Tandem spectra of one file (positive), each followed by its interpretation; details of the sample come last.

spec = Spectrum(Id=1, Precursor=412.3056, Charge="1+", peaks=[(133.1012, 2), (147.1171, 2), (159.1169, 4), (161.1326, 2), (171.1167, 3), (173.1324, 2), (185.1325, 2), (199.1482, 3), (213.1278, 4, "C15H17O+ (C8H25NO4 lost)"), (213.1636, 5, "C16H21+ (C7H21NO5 lost)"), (231.1379, 4), (279.2107, 3), (281.2261, 7, "C21H29+ (C2H13NO5 lost)"), (305.2264, 4), (323.2368, 11, "C23H31O+ (H11NO4 lost)"), (341.2475, 100, "C23H33O2+ (H9NO3 lost)"), (359.2580, 33, "C23H35O3+ (2 H2O + NH3 lost)"), (377.2682, 3)])
Tentatively Norcholic acid, CC(CC(=O)O)C1CCC2C3C(O)CC4CC(O)CCC4(C)C3CC(O)C12C (C23H38O5, [M+NH4]+). Class: Steroids and steroid derivatives. tR 415 s.
Chance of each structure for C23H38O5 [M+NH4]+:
0.53 Norcholic acid, CC(CC(=O)O)C1CCC2C3C(O)CC4CC(O)CCC4(C)C3CC(O)C12C
0.08 CC(CCC(=O)O)C1CCC2C1C(O)CC1C2C(O)CC2CC(O)CCC21C
0.05 CC(CCC(=O)O)C1CCC2C3C(O)CC4CC(O)CCC4C3CC(O)C12C
0.04 Noravicholic acid, CC(CC(=O)O)C1C(O)CC2C3C(O)CC4CC(O)CCC4(C)C3CCC21C
0.04 CC(CCC(=O)O)C1C(O)CC2C1CCC1C2C(O)CC2CC(O)CCC21C
0.26 not listed

spec = Spectrum(Id=2, Precursor=332.3307, Charge="1+", peaks=[(91.0548, 43, "C7H7+"), (98.9846, 2), (240.2686, 25, "C16H34N+ (C7H8 lost)"), (306.0773, 1), (332.3312, 100, "C23H42N+ (precursor)")])
Tentatively Benzyl-dimethyl-tetradecylammonium, CCCCCCCCCCCCCC[N+](C)(C)Cc1ccccc1 or a related isomer (C23H42N, [M]+). Class: Benzene and substituted derivatives. tR 448 s.
Chance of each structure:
0.58 Benzyl-dimethyl-tetradecylammonium, CCCCCCCCCCCCCC[N+](C)(C)Cc1ccccc1 as [M]+
0.04 Piptamine(antibiotic), CCCCCCCCCCCCCCCN(C)Cc1ccccc1 as [M+H]+
0.03 N-benzylhexadecan-1-amine, CCCCCCCCCCCCCCCCNCc1ccccc1 as [M+H]+
0.35 not listed

spec = Spectrum(Id=3, Precursor=424.3051, Charge="1+", peaks=[(95.0861, 6, "C7H11+"), (107.0859, 5, "C8H11+"), (133.1012, 4, "C10H13+"), (157.1004, 5), (159.1176, 8, "C12H15+"), (199.1484, 6, "C15H19+"), (211.1485, 5, "C16H19+"), (271.1698, 6), (305.9513, 6), (305.9810, 6), (307.2430, 6, "C23H31+ (CH11NO5 lost)"), (311.2011, 4, "C21H27O2+ (C3H15NO3 lost)"), (317.2262, 5), (335.2369, 18, "C24H31O+ (H11NO4 lost)"), (353.2476, 100, "C24H33O2+ (H9NO3 lost)"), (371.2580, 94, "C24H35O3+ (2 H2O + NH3 lost)"), (389.2686, 28, "C24H37O4+ (H2O + NH3 lost)"), (407.2818, 4, "C24H39O5+ (NH3 lost)")])
Likely CC(CCC(=O)O)C1CCC2C3C(=O)C(O)C4CC(O)CCC4(C)C3CCC12C or a close isomer (C24H38O5, [M+NH4]+). Class: Steroids and steroid derivatives. tR 420 s.
Chance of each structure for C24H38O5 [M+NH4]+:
0.14 CC(CCC(=O)O)C1CCC2C3C(=O)C(O)C4CC(O)CCC4(C)C3CCC12C
0.86 not listed

spec = Spectrum(Id=4, Precursor=332.3309, Charge="1+", peaks=[(91.0548, 42, "C7H7+"), (240.2686, 25, "C16H34N+ (C7H8 lost)"), (332.3311, 100, "C23H42N+ (precursor)")])
Benzyl-dimethyl-tetradecylammonium, CCCCCCCCCCCCCC[N+](C)(C)Cc1ccccc1 or a close isomer (C23H42N, [M]+). Class: Benzene and substituted derivatives. tR 443 s.
Chance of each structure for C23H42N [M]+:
0.97 Benzyl-dimethyl-tetradecylammonium, CCCCCCCCCCCCCC[N+](C)(C)Cc1ccccc1
0.03 not listed

spec = Spectrum(Id=5, Precursor=286.2736, Charge="1+", peaks=[(79.0552, 3), (81.0709, 6, "C6H9+"), (83.0866, 3), (89.8829, 2), (93.0702, 4, "C7H9+ (C10H27NO2 lost)"), (95.0865, 6, "C7H11+ (C10H25NO2 lost)"), (97.1021, 5, "C7H13+ (C10H23NO2 lost)"), (107.0863, 4), (109.1023, 2), (114.0157, 2), (121.1016, 2), (127.0546, 2), (238.2533, 16, "C16H32N+ (CH4O2 lost)"), (250.2536, 13, "C17H32N+ (2 H2O lost)"), (251.2370, 3), (268.2636, 100, "C17H34NO+ (H2O lost)")])
Ion C17H36NO2+, likely [M+H]+ of C17H35NO2; structure open. Class: Organooxygen compounds. tR 416 s.

spec = Spectrum(Id=6, Precursor=615.3147, Charge="1+", peaks=[(89.0160, 1), (146.0578, 5, "C7H9NNaO+"), (159.1902, 1), (188.0682, 3), (190.0845, 3), (202.0839, 55, "C10H13NNaO2+"), (230.8469, 1), (281.1624, 3), (305.9932, 3), (306.0274, 4), (306.0578, 3), (313.1523, 100), (325.1521, 30), (411.3035, 1), (443.1432, 1), (490.2317, 4), (615.3146, 30, "C33H44N4NaO6+ (precursor)")])
Likely Urobilinogen, CCC1=C(C)C(Cc2[nH]c(Cc3[nH]c(CC4NC(=O)C(C)=C4CC)c(C)c3CCC(=O)O)c(CCC(=O)O)c2C)NC1=O (C33H44N4O6, [M+Na]+). Class: Tetrapyrroles and derivatives. tR 438 s.
Chance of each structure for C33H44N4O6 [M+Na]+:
0.74 Urobilinogen, CCC1=C(C)C(Cc2[nH]c(Cc3[nH]c(CC4NC(=O)C(C)=C4CC)c(C)c3CCC(=O)O)c(CCC(=O)O)c2C)NC1=O
0.08 CCC1=C(C)C(Cc2[nH]c(Cc3[nH]c(CC4NC(=O)C(CC)=C4C)c(C)c3CCC(=O)O)c(CCC(=O)O)c2C)NC1=O
0.18 not listed

spec = Spectrum(Id=7, Precursor=304.2995, Charge="1+", peaks=[(91.0547, 43, "C7H7+"), (212.2373, 25, "C14H30N+ (C7H8 lost)"), (304.2997, 100, "C21H38N+ (precursor)")])
Benzododecinium, CCCCCCCCCCCC[N+](C)(C)Cc1ccccc1 or a close isomer (C21H38N, [M]+). Class: Benzene and substituted derivatives. tR 431 s.
Chance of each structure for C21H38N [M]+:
0.97 Benzododecinium, CCCCCCCCCCCC[N+](C)(C)Cc1ccccc1
0.03 not listed

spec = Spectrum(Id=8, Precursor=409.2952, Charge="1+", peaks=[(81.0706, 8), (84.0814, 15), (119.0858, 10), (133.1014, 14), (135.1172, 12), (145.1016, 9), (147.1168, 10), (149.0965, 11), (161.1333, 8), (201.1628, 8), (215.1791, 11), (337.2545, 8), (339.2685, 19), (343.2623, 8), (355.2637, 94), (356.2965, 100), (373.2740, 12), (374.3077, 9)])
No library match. Formula: undetermined. Neutral losses: 3 H2O to 355.2637. Low-mass fragments fit 161.1333 C12H17+, 149.0965 C10H13O+, 147.1168 C11H15+, 145.1016 C11H13+, 135.1172 C10H15+, 133.1014 C10H13+, 119.0858 C9H11+, 84.0814 C5H10N+, 81.0706 C6H9+. tR 442 s.

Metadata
Source: Mus musculus
Instrument: Q Exactive
Sample: time: day 61; health: healthy; treatment: normal chow diet (control); material: feces; extract: methanol-water (4:1); method: C18 reverse phase, positive ESI, Q Exactive
Dataset: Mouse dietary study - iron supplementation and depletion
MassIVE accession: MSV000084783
